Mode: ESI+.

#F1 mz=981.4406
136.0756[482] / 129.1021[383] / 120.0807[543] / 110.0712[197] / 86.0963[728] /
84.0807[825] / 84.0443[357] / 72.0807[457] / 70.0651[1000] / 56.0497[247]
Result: Small ions: 136.0756 C8H10NO+, 129.1021 C6H13N2O+, 120.0807 C8H10N+, 86.0963 C5H12N+, 84.0807 C5H10N+, 84.0443 C4H6NO+, 72.0807 C4H10N+, 70.0651 C4H8N+, 56.0497 C3H6N+. Commonly read as 136.0756 (tyrosine immonium), 120.0807 (phenylalanine immonium), 86.0963 (leucine or isoleucine immonium), though other structures fit. RT = 299 s

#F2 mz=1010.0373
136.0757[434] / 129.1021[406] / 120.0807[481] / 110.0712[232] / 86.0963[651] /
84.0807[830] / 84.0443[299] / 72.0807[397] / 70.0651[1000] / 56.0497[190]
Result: Small ions: 136.0757 C8H10NO+, 129.1021 C6H13N2O+, 120.0807 C8H10N+, 86.0963 C5H12N+, 84.0807 C5H10N+, 84.0443 C4H6NO+, 72.0807 C4H10N+, 70.0651 C4H8N+, 56.0497 C3H6N+. Commonly read as 136.0757 (tyrosine immonium), 120.0807 (phenylalanine immonium), 86.0963 (leucine or isoleucine immonium), though other structures fit. RT = 299 s

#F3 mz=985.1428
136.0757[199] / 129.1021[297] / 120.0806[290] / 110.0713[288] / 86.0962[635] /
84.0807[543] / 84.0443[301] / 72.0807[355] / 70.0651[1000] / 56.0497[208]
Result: Small ions: 136.0757 C8H10NO+, 129.1021 C6H13N2O+, 120.0806 C8H10N+, 86.0962 C5H12N+, 84.0807 C5H10N+, 84.0443 C4H6NO+, 72.0807 C4H10N+, 70.0651 C4H8N+, 56.0497 C3H6N+. Commonly read as 136.0757 (tyrosine immonium), 120.0806 (phenylalanine immonium), 86.0962 (leucine or isoleucine immonium), though other structures fit. RT = 303 s

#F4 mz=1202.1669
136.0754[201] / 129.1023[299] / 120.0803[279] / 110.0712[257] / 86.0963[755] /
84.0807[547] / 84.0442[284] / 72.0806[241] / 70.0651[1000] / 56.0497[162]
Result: Small ions: 136.0754 C8H10NO+, 129.1023 C6H13N2O+, 120.0803 C8H10N+, 110.0712 C5H8N3+, 86.0963 C5H12N+, 84.0807 C5H10N+, 84.0442 C4H6NO+, 72.0806 C4H10N+, 70.0651 C4H8N+, 56.0497 C3H6N+. Commonly read as 136.0754 (tyrosine immonium), 120.0803 (phenylalanine immonium), 110.0712 (histidine immonium), though other structures fit. RT = 304 s

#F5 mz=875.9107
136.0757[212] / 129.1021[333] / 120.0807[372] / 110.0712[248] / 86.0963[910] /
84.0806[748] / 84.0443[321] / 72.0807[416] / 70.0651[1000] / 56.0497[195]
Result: Small ions: 136.0757 C8H10NO+, 129.1021 C6H13N2O+, 120.0807 C8H10N+, 86.0963 C5H12N+, 84.0806 C5H10N+, 84.0443 C4H6NO+, 72.0807 C4H10N+, 70.0651 C4H8N+, 56.0497 C3H6N+. Commonly read as 136.0757 (tyrosine immonium), 120.0807 (phenylalanine immonium), 86.0963 (leucine or isoleucine immonium), though other structures fit. RT = 306 s

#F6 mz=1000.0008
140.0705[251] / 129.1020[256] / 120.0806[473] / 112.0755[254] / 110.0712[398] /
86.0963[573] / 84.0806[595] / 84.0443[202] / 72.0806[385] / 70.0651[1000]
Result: Small ions: 140.0705 C7H10NO2+, 129.1020 C6H13N2O+, 120.0806 C8H10N+, 110.0712 C5H8N3+, 86.0963 C5H12N+, 84.0806 C5H10N+, 84.0443 C4H6NO+, 72.0806 C4H10N+, 70.0651 C4H8N+. Commonly read as 120.0806 (phenylalanine immonium), 110.0712 (histidine immonium), 86.0963 (leucine or isoleucine immonium), though other structures fit. RT = 306 s

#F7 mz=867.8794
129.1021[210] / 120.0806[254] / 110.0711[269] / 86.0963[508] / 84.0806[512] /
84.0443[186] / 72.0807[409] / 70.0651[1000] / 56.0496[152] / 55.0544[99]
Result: Small ions: 129.1021 C6H13N2O+, 120.0806 C8H10N+, 110.0711 C5H8N3+, 86.0963 C5H12N+, 84.0806 C5H10N+, 84.0443 C4H6NO+, 72.0807 C4H10N+, 70.0651 C4H8N+, 56.0496 C3H6N+, 55.0544 C4H7+. Commonly read as 120.0806 (phenylalanine immonium), 110.0711 (histidine immonium), 86.0963 (leucine or isoleucine immonium), though other structures fit. RT = 308 s

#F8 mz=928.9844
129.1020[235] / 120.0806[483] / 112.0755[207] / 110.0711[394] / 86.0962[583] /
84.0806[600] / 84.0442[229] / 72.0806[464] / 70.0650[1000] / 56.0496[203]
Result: Small ions: 120.0806 C8H10N+, 112.0755 C6H10NO+, 110.0711 C5H8N3+, 86.0962 C5H12N+, 84.0806 C5H10N+, 84.0442 C4H6NO+, 72.0806 C4H10N+, 70.0650 C4H8N+, 56.0496 C3H6N+. Commonly read as 120.0806 (phenylalanine immonium), 110.0711 (histidine immonium), 86.0962 (leucine or isoleucine immonium), though other structures fit. RT = 310 s

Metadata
Organism or sample type: Mus musculus
Acquired on: Q Exactive
Extract: 70% methanol
Material: liver
Genotype: Baat knockout
Project: BAAT knockout mouse metabolome
Repository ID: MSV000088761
